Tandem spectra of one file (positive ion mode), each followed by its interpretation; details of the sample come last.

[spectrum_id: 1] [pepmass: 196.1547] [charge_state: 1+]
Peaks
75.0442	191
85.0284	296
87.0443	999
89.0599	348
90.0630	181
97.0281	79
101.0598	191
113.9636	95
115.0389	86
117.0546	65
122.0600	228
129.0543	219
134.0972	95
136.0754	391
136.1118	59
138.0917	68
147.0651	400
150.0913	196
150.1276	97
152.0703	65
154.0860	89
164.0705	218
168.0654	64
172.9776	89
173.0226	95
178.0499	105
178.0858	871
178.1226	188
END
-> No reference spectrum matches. No formula scored well. Eluted at 1.1 min.

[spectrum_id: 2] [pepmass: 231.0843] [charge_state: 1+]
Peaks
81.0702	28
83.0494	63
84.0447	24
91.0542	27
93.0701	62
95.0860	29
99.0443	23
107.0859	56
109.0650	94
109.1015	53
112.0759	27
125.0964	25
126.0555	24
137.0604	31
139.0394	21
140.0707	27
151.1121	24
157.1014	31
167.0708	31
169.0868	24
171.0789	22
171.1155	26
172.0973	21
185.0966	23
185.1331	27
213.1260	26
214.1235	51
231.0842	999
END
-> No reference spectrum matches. No formula scored well. By mass alone: 157.1014 C12H13+, 140.0707 C7H10NO2+, 126.0555 C6H8NO2+, 112.0759 C6H10NO+, 107.0859 C8H11+, 93.0701 C7H9+, 91.0542 C7H7+, 84.0447 C4H6NO+, 81.0702 C6H9+. Eluted at 1.1 min.

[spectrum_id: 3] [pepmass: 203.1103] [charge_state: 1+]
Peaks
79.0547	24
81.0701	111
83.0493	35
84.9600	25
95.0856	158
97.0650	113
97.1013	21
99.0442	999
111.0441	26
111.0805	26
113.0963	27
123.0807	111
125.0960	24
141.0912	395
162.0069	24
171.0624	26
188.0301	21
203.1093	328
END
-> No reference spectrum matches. No formula scored well. By mass alone: 141.0912 C8H13O2+, 99.0442 C5H7O2+, 97.0650 C6H9O+, 95.0856 C7H11+, 81.0701 C6H9+. Eluted at 1.1 min.

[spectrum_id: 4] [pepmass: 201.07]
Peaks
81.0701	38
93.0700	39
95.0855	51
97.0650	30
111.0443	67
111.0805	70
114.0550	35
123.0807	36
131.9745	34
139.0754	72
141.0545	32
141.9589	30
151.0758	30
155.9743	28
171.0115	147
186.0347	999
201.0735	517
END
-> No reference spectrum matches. No formula scored well. By mass alone: 111.0805 C7H11O+, 111.0443 C6H7O2+, 95.0855 C7H11+. Eluted at 1.2 min.

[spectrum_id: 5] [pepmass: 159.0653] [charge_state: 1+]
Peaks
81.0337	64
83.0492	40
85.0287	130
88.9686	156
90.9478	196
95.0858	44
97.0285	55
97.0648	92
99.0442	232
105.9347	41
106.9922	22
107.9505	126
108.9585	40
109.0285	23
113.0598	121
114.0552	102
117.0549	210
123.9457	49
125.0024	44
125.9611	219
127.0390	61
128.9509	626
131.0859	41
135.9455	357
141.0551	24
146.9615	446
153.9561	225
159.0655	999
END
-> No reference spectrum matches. No formula scored well. By mass alone: 127.0390 C6H7O3+, 117.0549 C5H9O3+, 114.0552 C5H8NO2+, 113.0598 C6H9O2+, 99.0442 C5H7O2+, 97.0648 C6H9O+, 97.0285 C5H5O2+, 85.0287 C4H5O2+, 83.0492 C5H7O+, 81.0337 C5H5O+. Eluted at 1.2 min.

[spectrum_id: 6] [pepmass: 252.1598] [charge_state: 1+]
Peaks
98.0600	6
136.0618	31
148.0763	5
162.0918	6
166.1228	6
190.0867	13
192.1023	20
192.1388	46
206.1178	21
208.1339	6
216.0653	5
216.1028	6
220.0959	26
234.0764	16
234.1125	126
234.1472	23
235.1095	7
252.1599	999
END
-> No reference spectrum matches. No formula scored well. Eluted at 1.2 min.

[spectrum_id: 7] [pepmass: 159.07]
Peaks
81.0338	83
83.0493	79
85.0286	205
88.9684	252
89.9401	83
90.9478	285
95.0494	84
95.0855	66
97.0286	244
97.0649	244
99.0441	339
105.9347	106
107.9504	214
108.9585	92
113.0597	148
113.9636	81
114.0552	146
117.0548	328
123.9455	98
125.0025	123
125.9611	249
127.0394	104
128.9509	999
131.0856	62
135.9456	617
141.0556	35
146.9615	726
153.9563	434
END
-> Likely inorganic or metal-containing ion. This scan alone may not settle the call. Eluted at 1.3 min.

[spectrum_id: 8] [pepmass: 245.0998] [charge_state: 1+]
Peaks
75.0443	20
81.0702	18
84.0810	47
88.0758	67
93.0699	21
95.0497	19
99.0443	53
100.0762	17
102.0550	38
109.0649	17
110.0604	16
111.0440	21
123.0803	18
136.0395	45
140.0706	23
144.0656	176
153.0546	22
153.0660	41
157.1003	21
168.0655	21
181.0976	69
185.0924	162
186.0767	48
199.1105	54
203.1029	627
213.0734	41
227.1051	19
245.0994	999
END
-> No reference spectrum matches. No formula scored well. By mass alone: 153.0660 C7H9N2O2+, 102.0550 C4H8NO2+, 88.0758 C4H10NO+, 84.0810 C5H10N+. Eluted at 1.4 min.

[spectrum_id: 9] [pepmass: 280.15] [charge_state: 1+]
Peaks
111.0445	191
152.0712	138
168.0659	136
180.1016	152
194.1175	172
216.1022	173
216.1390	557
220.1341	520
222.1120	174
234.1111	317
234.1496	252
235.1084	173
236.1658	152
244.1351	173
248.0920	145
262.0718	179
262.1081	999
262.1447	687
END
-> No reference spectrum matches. No formula scored well. Eluted at 1.4 min.

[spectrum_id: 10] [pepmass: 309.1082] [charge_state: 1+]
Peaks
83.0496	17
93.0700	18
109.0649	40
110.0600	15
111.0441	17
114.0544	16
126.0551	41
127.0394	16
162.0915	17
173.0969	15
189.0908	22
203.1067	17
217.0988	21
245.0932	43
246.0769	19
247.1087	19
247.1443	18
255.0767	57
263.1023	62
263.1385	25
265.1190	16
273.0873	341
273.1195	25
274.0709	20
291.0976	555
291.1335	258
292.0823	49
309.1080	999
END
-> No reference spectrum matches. No formula scored well. By mass alone: 126.0551 C6H8NO2+, 109.0649 C7H9O+. Eluted at 1.5 min.

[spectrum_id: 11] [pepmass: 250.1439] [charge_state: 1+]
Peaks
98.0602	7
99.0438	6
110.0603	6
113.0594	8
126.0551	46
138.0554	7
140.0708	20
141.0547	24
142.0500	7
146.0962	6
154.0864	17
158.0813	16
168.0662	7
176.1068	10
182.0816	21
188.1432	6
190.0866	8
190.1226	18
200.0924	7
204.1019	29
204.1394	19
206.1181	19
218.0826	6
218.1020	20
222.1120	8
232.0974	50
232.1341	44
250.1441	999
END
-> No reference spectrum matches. No formula scored well. By mass alone: 168.0662 C8H10NO3+, 158.0813 C7H12NO3+, 154.0864 C8H12NO2+, 146.0962 C10H12N+, 142.0500 C6H8NO3+, 141.0547 C7H9O3+, 140.0708 C7H10NO2+, 138.0554 C7H8NO2+, 126.0551 C6H8NO2+, 110.0603 C6H8NO+, 99.0438 C5H7O2+, 98.0602 C5H8NO+. Eluted at 1.6 min.

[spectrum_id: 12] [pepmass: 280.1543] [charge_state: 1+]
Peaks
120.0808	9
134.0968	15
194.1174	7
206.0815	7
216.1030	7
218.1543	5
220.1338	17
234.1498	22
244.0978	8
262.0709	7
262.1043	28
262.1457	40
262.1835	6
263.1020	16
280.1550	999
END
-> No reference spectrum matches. No formula scored well. By mass alone: 134.0968 C9H12N+, 120.0808 C8H10N+. Eluted at 1.6 min.

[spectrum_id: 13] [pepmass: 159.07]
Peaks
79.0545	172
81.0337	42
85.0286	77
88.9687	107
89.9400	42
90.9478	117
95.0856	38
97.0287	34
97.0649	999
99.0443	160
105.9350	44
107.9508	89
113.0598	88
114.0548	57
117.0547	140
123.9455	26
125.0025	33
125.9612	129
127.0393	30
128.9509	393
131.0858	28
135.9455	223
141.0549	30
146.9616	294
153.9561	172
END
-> Likely inorganic or metal-containing ion. This scan alone may not settle the call. Eluted at 1.6 min.

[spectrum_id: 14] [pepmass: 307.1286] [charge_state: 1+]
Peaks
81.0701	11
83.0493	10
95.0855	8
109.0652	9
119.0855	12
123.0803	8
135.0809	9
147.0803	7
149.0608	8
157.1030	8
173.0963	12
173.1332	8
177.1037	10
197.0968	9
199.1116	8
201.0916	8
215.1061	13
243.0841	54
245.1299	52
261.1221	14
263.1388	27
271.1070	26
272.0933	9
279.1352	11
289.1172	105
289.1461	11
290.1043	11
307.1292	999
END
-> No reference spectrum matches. No formula scored well. By mass alone: 135.0809 C9H11O+, 123.0803 C8H11O+, 119.0855 C9H11+, 109.0652 C7H9O+, 95.0855 C7H11+, 83.0493 C5H7O+, 81.0701 C6H9+. Eluted at 1.7 min.

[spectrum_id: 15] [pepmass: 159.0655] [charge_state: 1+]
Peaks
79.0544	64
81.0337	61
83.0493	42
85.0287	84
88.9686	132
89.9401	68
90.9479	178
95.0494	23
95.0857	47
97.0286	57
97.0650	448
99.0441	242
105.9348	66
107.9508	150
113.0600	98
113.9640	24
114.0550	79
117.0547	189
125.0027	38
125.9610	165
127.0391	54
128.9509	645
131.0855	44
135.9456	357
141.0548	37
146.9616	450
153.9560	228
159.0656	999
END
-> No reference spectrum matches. No formula scored well. By mass alone: 141.0548 C7H9O3+, 127.0391 C6H7O3+, 117.0547 C5H9O3+, 114.0550 C5H8NO2+, 113.0600 C6H9O2+, 99.0441 C5H7O2+, 97.0650 C6H9O+, 97.0286 C5H5O2+, 85.0287 C4H5O2+, 83.0493 C5H7O+, 81.0337 C5H5O+, 79.0544 C6H7+. Eluted at 1.7 min.

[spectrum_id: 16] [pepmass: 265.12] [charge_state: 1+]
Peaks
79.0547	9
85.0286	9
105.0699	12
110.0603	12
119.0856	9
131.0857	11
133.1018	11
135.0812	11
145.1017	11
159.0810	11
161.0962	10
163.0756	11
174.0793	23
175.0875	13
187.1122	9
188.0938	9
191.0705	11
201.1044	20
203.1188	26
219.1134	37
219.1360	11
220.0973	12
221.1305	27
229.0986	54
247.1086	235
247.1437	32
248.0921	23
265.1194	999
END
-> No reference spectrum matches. No formula scored well. By mass alone: 110.0603 C6H8NO+. Eluted at 1.7 min.

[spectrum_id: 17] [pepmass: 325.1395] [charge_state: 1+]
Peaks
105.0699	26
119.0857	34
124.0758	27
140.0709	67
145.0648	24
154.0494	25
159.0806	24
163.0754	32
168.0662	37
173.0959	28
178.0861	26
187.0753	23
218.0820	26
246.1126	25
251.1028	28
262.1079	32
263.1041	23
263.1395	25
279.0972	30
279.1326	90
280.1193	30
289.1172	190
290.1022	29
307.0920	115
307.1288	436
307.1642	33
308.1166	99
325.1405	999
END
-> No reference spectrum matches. No formula scored well. By mass alone: 168.0662 C8H10NO3+, 140.0709 C7H10NO2+, 124.0758 C7H10NO+, 119.0857 C9H11+, 105.0699 C8H9+. Eluted at 1.7 min.

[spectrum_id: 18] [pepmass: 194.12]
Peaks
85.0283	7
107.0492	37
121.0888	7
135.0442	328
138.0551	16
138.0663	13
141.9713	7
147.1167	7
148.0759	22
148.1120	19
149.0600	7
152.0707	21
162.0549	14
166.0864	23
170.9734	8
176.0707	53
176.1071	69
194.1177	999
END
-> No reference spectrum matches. No formula scored well. Eluted at 1.8 min.

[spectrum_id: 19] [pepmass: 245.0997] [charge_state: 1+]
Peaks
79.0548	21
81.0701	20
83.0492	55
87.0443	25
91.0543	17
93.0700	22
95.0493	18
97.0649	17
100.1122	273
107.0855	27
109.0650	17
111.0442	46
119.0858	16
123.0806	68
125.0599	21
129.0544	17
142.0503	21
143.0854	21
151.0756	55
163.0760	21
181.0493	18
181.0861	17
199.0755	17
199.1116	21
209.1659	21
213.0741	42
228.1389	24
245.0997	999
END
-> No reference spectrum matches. No formula scored well. By mass alone: 143.0854 C11H11+, 119.0858 C9H11+, 109.0650 C7H9O+, 107.0855 C8H11+, 95.0493 C6H7O+, 93.0700 C7H9+, 91.0543 C7H7+, 87.0443 C4H7O2+, 83.0492 C5H7O+, 81.0701 C6H9+, 79.0548 C6H7+. Eluted at 1.8 min.

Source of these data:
Source given for the study: environmental samples
Mass spectrometer: Q Exactive
Material: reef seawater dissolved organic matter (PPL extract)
Extract: solid-phase extraction (PPL)
Setting: coral reef, Moorea
Dataset: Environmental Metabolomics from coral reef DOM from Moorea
